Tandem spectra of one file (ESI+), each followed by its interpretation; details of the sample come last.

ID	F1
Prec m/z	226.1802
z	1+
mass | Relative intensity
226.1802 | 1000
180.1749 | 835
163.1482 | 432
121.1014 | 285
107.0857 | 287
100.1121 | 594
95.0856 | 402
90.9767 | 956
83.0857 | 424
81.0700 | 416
Tentative composition C13H24NO2+. (p = 0.88). RT 229 s.
Fragment ions: 226.1802 = precursor; 180.1749 = C12H22N+; 163.1482 = C12H19+; 121.1014 = C9H13+; 107.0857 = C8H11+; 100.1121 = C6H14N+; 95.0856 = C7H11+; 83.0857 = C6H11+; 81.0700 = C6H9+

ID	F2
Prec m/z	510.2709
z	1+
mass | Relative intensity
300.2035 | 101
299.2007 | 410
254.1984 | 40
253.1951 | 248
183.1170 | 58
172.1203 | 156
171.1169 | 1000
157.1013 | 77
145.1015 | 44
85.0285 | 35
Tentative composition C26H40NO9+. (p = 0.58). RT 232 s.
Fragment ions: 299.2007 = C20H27O2+; 253.1951 = C19H25+; 183.1170 = C14H15+; 171.1169 = C13H15+; 157.1013 = C12H13+; 145.1015 = C11H13+

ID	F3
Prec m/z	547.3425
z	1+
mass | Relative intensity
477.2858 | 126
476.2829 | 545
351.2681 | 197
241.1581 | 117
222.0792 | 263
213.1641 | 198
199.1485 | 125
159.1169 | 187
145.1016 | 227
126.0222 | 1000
Ion C27H51N2O7S+, likely [M+NH4]+ of C27H47NO7S; structure open. Class: Steroids and steroid derivatives. (p = 0.85). RT 231 s.
Chance of each structure for C27H47NO7S [M+NH4]+: CC(CCCC(=O)NCCS(=O)(=O)O)C1CCC2C3C(O)CC4CC(O)CCC4(C)C3CC(O)C12C (in silico): 12%; other: 88%
Fragment ions: 476.2829 = C27H42NO4S+; 241.1581 = C17H21O+; 222.0792 = C8H16NO4S+; 213.1641 = C16H21+; 199.1485 = C15H19+; 159.1169 = C12H15+; 145.1016 = C11H13+; 126.0222 = C2H8NO3S+

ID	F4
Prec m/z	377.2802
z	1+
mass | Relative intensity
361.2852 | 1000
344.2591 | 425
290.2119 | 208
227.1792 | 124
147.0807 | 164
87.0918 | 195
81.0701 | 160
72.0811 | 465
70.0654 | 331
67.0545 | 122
The ion is C22H37N2O3+. (p = 0.92). RT 233 s.
Fragment ions: 290.2119 = C18H28NO2+; 227.1792 = C17H23+; 147.0807 = C10H11O+; 87.0918 = C4H11N2+; 81.0701 = C6H9+; 72.0811 = C4H10N+; 70.0654 = C4H8N+; 67.0545 = C5H7+

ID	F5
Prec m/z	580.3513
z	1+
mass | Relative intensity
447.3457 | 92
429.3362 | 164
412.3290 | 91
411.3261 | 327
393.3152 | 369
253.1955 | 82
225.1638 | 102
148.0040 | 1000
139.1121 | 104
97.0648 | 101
Fragments with one fitting formula: 139.1121 C9H15O+, 97.0648 C6H9O+. RT 231 s.

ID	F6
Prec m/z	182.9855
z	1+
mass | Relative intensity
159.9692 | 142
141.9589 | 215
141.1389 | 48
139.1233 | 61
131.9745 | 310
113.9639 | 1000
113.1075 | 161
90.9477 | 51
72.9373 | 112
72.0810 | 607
Probably not a sample metabolite as such: iron adduct ion, FeC5H7N2O2+. (p = 0.82). RT 227 s.

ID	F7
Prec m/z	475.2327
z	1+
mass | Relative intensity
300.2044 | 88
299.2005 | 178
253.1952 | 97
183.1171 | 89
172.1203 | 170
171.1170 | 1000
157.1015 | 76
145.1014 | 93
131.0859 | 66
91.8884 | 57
Ion C26H35O8+, likely [M+H]+ of C26H34O8; structure open. (p = 0.89). RT 232 s.
Fragment ions: 299.2005 = C20H27O2+; 253.1952 = C19H25+; 183.1171 = C14H15+; 171.1170 = C13H15+; 157.1015 = C12H13+; 145.1014 = C11H13+; 131.0859 = C10H11+

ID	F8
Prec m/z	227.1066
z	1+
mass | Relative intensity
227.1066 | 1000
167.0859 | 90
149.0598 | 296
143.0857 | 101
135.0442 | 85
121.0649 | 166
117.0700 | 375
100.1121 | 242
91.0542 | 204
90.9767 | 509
Ion C15H15O2+, likely [M+H]+ of C15H14O2; structure open. (p = 0.72). RT 234 s.
Chance of each structure for C15H14O2 [M+H]+: Pinosylvin methyl ether, COc1cc(O)cc(C=Cc2ccccc2)c1: 47%; other: 53%
Fragment ions: 227.1066 = precursor; 167.0859 = C13H11+; 149.0598 = C9H9O2+; 143.0857 = C11H11+; 135.0442 = C8H7O2+; 121.0649 = C8H9O+; 117.0700 = C9H9+; 91.0542 = C7H7+

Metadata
Organism or sample type: Mus musculus
MS platform: Q Exactive
Preparation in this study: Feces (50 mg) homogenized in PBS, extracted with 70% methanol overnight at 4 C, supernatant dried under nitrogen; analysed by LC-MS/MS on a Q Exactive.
Treatment: mono-colonized with Bifidobacterium longum
Material: feces
Study: Mono-Colonized GF Reporter Mice
